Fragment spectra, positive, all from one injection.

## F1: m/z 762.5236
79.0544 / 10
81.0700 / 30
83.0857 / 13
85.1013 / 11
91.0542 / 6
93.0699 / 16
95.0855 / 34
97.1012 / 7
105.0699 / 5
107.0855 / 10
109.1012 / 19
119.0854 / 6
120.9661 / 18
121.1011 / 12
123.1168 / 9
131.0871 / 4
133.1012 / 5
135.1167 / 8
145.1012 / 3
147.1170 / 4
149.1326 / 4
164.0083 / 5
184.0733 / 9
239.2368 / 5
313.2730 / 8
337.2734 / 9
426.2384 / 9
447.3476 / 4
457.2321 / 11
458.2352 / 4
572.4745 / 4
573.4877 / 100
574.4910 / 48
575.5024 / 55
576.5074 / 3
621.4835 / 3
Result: By mass alone: 109.1012 C8H13+, 95.0855 C7H11+, 93.0699 C7H9+, 83.0857 C6H11+, 81.0700 C6H9+. Elutes at 323 s.

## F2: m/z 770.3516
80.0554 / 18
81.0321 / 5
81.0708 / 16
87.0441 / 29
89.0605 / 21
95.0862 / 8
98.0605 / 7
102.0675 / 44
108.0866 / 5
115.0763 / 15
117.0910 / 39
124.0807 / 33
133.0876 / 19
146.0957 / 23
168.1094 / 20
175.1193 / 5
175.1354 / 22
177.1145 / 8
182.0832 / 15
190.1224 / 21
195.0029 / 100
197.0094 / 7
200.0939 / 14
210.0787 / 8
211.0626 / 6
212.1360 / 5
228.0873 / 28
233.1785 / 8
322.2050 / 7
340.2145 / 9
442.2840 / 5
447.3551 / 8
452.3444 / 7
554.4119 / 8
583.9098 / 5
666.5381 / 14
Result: By mass alone: 146.0957 C10H12N+, 95.0862 C7H11+, 89.0605 C4H9O2+, 87.0441 C4H7O2+, 81.0708 C6H9+. Commonly read as 89.0605 (polyethylene glycol unit), though other structures fit. Elutes at 392 s.

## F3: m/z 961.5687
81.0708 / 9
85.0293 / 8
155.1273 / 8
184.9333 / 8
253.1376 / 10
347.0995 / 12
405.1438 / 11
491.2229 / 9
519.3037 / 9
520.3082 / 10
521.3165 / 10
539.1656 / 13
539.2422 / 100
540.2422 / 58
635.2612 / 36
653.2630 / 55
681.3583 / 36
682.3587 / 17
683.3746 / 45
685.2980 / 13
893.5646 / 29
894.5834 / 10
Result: By mass alone: 85.0293 C4H5O2+, 81.0708 C6H9+. Elutes at 376 s.

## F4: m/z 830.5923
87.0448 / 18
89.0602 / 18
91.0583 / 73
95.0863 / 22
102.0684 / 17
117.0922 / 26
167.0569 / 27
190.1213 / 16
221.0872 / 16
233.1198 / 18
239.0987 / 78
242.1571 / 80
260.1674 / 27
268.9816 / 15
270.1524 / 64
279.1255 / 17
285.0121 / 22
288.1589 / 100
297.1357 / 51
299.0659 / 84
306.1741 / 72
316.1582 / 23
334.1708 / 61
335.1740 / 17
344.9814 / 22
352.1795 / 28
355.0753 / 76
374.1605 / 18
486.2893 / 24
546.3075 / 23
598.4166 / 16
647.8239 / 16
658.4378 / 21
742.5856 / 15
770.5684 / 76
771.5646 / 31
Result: Mass differences fit C2H4O2 to 770.5684. Fragment formulas: 770.5684 C43H81NO8P+, 374.1605 C20H24NO6+, 288.1589 C17H22NO3+, 95.0863 C7H11+, 87.0448 C4H7O2+. Ion formula probably C45H85NO10P+. Elutes at 392 s.

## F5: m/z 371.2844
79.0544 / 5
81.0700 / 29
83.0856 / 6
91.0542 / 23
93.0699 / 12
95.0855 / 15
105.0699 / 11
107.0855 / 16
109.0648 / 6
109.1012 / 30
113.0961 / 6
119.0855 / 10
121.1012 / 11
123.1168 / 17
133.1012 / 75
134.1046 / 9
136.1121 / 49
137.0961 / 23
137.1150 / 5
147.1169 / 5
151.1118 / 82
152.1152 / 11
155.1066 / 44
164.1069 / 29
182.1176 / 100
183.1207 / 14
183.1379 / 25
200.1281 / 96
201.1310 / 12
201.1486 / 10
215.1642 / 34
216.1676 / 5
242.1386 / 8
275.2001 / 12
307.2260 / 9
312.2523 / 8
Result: By mass alone: 136.1121 C9H14N+, 133.1012 C10H13+, 109.1012 C8H13+, 91.0542 C7H7+, 81.0700 C6H9+. Commonly read as 91.0542 (benzyl or tropylium), though other structures fit. Elutes at 328 s.

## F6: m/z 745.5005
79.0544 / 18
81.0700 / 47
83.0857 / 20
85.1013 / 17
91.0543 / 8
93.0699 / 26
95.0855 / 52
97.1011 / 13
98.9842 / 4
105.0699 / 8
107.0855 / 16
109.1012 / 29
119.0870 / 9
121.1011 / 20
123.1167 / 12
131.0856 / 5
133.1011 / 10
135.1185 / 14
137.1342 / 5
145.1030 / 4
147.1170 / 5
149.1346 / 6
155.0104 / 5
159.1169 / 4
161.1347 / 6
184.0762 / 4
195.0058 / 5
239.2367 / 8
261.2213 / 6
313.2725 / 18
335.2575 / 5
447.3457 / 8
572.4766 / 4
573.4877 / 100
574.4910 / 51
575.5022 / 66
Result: Ion C38H75NaO10P+, likely [M+Na]+ of C38H75O10P; structure open. Likely class: Glycerophospholipids. A better scan would help confirm this. Elutes at 320 s.

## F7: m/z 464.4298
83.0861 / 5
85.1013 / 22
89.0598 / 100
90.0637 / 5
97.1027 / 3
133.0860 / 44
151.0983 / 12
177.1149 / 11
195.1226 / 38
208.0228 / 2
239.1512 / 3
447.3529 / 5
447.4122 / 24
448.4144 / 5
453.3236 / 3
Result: Assigned ions: 195.1226 C8H19O5+, 85.1013 C6H13+, 83.0861 C6H11+. Tentatively 2-[2-[2-(2-octadecoxyethoxy)ethoxy]ethoxy]ethanol, CCCCCCCCCCCCCCCCCCOCCOCCOCCOCCO or a related isomer (C26H54O5, [M+NH4]+). Likely class: Organooxygen compounds. Elutes at 377 s.
Ranked candidates for C26H54O5 [M+NH4]+: 2-[2-[2-(2-octadecoxyethoxy)ethoxy]ethoxy]ethanol, CCCCCCCCCCCCCCCCCCOCCOCCOCCOCCO (69%); something else (31%)

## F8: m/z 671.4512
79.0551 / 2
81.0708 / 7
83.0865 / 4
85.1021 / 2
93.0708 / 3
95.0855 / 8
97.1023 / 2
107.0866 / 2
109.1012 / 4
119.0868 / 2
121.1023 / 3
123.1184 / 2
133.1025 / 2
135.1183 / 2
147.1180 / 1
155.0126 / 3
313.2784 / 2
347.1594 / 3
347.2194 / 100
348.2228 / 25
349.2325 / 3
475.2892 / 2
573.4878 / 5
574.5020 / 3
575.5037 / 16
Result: Ion formula probably C38H64NaO8+. This ion alone may not settle the call. Elutes at 311 s.

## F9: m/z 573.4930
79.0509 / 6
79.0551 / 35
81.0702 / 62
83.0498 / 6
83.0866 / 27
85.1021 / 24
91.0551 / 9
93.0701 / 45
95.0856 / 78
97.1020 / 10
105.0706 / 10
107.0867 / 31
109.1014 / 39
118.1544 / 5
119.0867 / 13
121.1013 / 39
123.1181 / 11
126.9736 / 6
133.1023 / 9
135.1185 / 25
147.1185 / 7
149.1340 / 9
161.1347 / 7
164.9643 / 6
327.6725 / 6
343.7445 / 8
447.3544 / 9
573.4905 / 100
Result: By mass alone: 121.1013 C9H13+, 109.1014 C8H13+, 95.0856 C7H11+, 93.0701 C7H9+, 81.0702 C6H9+. Elutes at 405 s.

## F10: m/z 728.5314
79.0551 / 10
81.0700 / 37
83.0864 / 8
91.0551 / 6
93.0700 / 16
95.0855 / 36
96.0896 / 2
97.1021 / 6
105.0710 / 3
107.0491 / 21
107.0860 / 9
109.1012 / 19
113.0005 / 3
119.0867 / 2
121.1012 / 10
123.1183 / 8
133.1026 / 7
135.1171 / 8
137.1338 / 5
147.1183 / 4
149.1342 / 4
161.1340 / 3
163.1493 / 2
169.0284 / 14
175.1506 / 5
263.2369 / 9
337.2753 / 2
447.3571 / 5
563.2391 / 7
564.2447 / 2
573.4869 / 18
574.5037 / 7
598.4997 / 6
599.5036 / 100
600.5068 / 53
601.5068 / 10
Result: By mass alone: 121.1012 C9H13+, 109.1012 C8H13+, 95.0855 C7H11+, 93.0700 C7H9+, 81.0700 C6H9+. Elutes at 410 s.

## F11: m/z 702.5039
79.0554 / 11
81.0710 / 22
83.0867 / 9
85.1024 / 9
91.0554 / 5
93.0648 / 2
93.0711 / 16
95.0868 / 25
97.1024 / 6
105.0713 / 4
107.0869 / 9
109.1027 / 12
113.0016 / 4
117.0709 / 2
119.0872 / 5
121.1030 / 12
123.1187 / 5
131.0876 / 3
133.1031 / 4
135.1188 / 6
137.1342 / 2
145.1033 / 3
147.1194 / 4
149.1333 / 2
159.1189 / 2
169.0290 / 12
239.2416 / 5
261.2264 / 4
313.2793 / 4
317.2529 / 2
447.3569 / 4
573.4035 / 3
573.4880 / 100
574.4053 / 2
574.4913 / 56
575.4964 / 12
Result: Ion formula C38H73NO8P+; adduct and structure open. A better scan would help confirm this. Elutes at 420 s.

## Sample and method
Species: Zea mays
Acquired on: Q-Exactive
Preparation in this study: Plant tissue dissected and extracted with methanol; untargeted LC-MS/MS on a Q-Exactive.
Material: corn plant tissue
Treatment: untreated control
Extract: methanol
Title: Corn-Bacillus Interaction V
Tags: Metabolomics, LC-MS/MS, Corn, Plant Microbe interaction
